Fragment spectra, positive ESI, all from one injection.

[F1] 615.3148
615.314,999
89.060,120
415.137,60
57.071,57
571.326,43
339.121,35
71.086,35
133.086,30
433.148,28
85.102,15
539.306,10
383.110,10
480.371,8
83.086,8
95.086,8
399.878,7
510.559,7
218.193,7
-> Fragments with one fitting formula: 133.086 C6H13O3+, 95.086 C7H11+, 89.060 C4H9O2+, 85.102 C6H13+, 83.086 C6H11+, 71.086 C5H11+. No confident formula. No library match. tR 6.9 min.

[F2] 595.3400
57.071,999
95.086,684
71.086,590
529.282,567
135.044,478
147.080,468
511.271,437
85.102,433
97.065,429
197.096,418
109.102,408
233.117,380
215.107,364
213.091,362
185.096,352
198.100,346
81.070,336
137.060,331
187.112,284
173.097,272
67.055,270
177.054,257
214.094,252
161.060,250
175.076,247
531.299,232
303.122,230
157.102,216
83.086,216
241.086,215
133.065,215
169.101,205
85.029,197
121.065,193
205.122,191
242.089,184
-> Fragments with one fitting formula: 169.101 C13H13+, 157.102 C12H13+, 147.080 C10H11O+, 121.065 C8H9O+, 109.102 C8H13+, 97.065 C6H9O+, 95.086 C7H11+, 85.102 C6H13+, 85.029 C4H5O2+, 81.070 C6H9+, 67.055 C5H7+. No confident formula. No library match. tR 6.9 min.

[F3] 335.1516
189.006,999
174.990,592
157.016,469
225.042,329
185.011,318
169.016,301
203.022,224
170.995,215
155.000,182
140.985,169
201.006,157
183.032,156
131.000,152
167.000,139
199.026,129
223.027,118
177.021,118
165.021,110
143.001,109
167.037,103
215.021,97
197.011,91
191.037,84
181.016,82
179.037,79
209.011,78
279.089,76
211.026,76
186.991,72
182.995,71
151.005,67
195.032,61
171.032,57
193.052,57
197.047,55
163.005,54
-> Reads as nickel adduct ion (NiC16H27N3O+). tR 6.9 min.

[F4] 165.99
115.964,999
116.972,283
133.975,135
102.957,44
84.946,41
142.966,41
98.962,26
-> Reads as inorganic or metal-containing ion. tR 6.9 min.

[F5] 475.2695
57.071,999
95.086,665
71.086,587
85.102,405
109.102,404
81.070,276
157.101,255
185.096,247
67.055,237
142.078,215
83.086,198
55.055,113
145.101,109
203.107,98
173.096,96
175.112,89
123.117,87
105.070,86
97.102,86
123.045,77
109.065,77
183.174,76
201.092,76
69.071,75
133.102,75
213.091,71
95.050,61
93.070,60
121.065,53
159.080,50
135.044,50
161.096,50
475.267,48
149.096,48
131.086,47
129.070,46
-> Fragments with one fitting formula: 157.101 C12H13+, 145.101 C11H13+, 133.102 C10H13+, 123.117 C9H15+, 123.045 C7H7O2+, 121.065 C8H9O+, 109.102 C8H13+, 109.065 C7H9O+, 105.070 C8H9+, 97.102 C7H13+, 95.086 C7H11+, 95.050 C6H7O+, 93.070 C7H9+, 85.102 C6H13+, 83.086 C6H11+, 81.070 C6H9+. No confident formula. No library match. tR 6.9 min.

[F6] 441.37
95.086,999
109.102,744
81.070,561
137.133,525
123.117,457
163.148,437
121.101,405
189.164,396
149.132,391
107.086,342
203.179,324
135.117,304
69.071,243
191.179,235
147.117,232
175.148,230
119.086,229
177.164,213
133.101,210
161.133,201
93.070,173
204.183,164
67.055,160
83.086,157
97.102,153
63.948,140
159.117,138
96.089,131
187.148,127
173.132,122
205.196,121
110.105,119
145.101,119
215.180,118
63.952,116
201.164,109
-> Fragments with one fitting formula: 173.132 C13H17+, 163.148 C12H19+, 161.133 C12H17+, 159.117 C12H15+, 149.132 C11H17+, 147.117 C11H15+, 145.101 C11H13+, 137.133 C10H17+, 135.117 C10H15+, 133.101 C10H13+, 123.117 C9H15+, 121.101 C9H13+, 119.086 C9H11+, 109.102 C8H13+, 107.086 C8H11+, 97.102 C7H13+, 95.086 C7H11+, 93.070 C7H9+, 83.086 C6H11+, 81.070 C6H9+, 67.055 C5H7+. No confident formula. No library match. tR 6.9 min.

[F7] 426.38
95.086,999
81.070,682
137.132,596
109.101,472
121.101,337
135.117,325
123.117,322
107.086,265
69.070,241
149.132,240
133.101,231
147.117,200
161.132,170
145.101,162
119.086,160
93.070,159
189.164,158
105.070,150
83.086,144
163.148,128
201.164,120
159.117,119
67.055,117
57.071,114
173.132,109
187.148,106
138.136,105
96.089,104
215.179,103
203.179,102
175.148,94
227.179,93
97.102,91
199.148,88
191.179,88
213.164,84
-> Fragments with one fitting formula: 173.132 C13H17+, 163.148 C12H19+, 161.132 C12H17+, 159.117 C12H15+, 149.132 C11H17+, 147.117 C11H15+, 145.101 C11H13+, 137.132 C10H17+, 135.117 C10H15+, 133.101 C10H13+, 123.117 C9H15+, 121.101 C9H13+, 119.086 C9H11+, 109.101 C8H13+, 107.086 C8H11+, 105.070 C8H9+, 97.102 C7H13+, 95.086 C7H11+, 93.070 C7H9+, 83.086 C6H11+, 81.070 C6H9+, 69.070 C5H9+, 67.055 C5H7+. No confident formula. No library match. tR 6.9 min.

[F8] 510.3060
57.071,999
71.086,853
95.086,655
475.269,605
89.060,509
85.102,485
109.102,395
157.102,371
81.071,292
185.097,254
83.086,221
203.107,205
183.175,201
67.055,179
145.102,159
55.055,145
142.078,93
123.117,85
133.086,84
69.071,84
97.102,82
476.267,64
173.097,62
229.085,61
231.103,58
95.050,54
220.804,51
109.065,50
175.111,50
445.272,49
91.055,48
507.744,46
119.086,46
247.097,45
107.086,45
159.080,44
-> Fragments with one fitting formula: 145.102 C11H13+, 133.086 C6H13O3+, 123.117 C9H15+, 95.050 C6H7O+, 83.086 C6H11+, 67.055 C5H7+. No confident formula. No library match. tR 6.9 min.

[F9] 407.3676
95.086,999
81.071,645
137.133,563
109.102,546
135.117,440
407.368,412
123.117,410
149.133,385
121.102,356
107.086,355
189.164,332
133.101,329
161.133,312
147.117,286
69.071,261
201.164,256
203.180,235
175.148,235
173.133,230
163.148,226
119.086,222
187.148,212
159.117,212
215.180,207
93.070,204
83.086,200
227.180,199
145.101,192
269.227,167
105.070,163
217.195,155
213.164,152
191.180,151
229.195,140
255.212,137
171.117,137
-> Fragments with one fitting formula: 173.133 C13H17+, 171.117 C13H15+, 163.148 C12H19+, 161.133 C12H17+, 159.117 C12H15+, 149.133 C11H17+, 147.117 C11H15+, 145.101 C11H13+, 137.133 C10H17+, 135.117 C10H15+, 133.101 C10H13+, 123.117 C9H15+, 121.102 C9H13+, 119.086 C9H11+, 109.102 C8H13+, 107.086 C8H11+, 105.070 C8H9+, 95.086 C7H11+, 93.070 C7H9+, 83.086 C6H11+. No confident formula. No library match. tR 6.9 min.

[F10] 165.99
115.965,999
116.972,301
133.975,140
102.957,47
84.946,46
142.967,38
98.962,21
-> Reads as inorganic or metal-containing ion. tR 7.0 min.

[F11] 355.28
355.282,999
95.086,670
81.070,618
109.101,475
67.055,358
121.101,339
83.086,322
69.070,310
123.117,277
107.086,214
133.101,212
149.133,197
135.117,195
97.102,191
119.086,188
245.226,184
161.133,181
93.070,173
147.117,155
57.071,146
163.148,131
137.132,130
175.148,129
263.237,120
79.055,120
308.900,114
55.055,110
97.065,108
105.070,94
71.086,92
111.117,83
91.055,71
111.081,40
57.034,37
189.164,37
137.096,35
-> Fragments with one fitting formula: 149.133 C11H17+, 147.117 C11H15+, 137.132 C10H17+, 137.096 C9H13O+, 135.117 C10H15+, 133.101 C10H13+, 123.117 C9H15+, 121.101 C9H13+, 119.086 C9H11+, 111.117 C8H15+, 111.081 C7H11O+, 109.101 C8H13+, 107.086 C8H11+, 105.070 C8H9+, 97.102 C7H13+, 97.065 C6H9O+, 95.086 C7H11+, 93.070 C7H9+, 83.086 C6H11+, 81.070 C6H9+, 79.055 C6H7+, 71.086 C5H11+, 69.070 C5H9+. No confident formula. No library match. tR 7.0 min.

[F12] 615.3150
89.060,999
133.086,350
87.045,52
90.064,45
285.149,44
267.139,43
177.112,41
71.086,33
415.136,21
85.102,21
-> Fragments with one fitting formula: 133.086 C6H13O3+, 89.060 C4H9O2+, 87.045 C4H7O2+. No confident formula. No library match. tR 7.0 min.

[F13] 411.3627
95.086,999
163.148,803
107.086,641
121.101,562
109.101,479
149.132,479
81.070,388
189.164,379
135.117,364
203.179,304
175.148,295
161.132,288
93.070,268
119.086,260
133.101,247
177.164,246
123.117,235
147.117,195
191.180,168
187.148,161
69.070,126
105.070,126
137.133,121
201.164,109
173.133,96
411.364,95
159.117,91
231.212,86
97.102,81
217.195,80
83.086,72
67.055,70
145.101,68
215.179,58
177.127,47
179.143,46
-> Fragments with one fitting formula: 173.133 C13H17+, 163.148 C12H19+, 161.132 C12H17+, 159.117 C12H15+, 149.132 C11H17+, 147.117 C11H15+, 145.101 C11H13+, 137.133 C10H17+, 135.117 C10H15+, 133.101 C10H13+, 123.117 C9H15+, 121.101 C9H13+, 119.086 C9H11+, 109.101 C8H13+, 107.086 C8H11+, 105.070 C8H9+, 97.102 C7H13+, 95.086 C7H11+, 93.070 C7H9+, 83.086 C6H11+, 81.070 C6H9+, 69.070 C5H9+, 67.055 C5H7+. No confident formula. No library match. tR 7.0 min.

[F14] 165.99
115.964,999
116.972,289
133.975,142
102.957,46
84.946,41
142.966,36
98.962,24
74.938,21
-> Reads as inorganic or metal-containing ion. tR 7.0 min.

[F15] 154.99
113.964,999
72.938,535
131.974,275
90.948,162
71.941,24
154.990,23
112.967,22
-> Reads as inorganic or metal-containing ion. tR 7.1 min.

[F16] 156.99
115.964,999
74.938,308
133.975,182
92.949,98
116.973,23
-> Reads as inorganic or metal-containing ion. tR 7.1 min.

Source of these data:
Source: Euphorbiaceae
Mass spectrometer: Q-Exactive Plus
Preparation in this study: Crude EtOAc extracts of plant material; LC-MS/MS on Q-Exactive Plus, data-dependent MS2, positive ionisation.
Method: Q-Exactive Plus, ddMS2, positive mode
Material: plant crude extract
Extract: ethyl acetate
Setting: New Caledonia
Project: New Caledonian Euphorbiaceae part2
MassIVE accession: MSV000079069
